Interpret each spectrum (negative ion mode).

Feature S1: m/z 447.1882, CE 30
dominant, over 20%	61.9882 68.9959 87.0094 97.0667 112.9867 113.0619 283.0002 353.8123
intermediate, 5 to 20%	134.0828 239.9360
By mass alone: 134.0828 C5H12NO3-, 97.0667 C6H9O-, 87.0094 C3H3O3-. The spectrum may be mixed. Observed at 1474 s.

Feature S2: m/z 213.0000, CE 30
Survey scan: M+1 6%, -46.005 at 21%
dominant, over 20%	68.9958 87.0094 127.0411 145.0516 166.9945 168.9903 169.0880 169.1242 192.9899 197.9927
Tentative composition C4H3F6O3-. Observed at 1476 s.

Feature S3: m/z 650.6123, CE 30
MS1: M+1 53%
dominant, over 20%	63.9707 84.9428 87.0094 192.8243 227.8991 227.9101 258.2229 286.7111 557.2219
Reads as inorganic or metal-containing ion. Confidence 0.65. Observed at 1476 s.

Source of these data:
Organism or sample type: Homo sapiens
Acquired on: Thermo Q Exactive Orbitrap
Sample: extract: methanol/MTBE/water lipid extraction (upper MTBE phase); strain: MiaPaCa-2; material: pancreatic cancer cells; chromatography: Reversed phase; Cadenza CD-C18 HPLC column (3.0 μm) 2.0 mm i.d. x 150 mm length (Imtakt, CD025)
Study: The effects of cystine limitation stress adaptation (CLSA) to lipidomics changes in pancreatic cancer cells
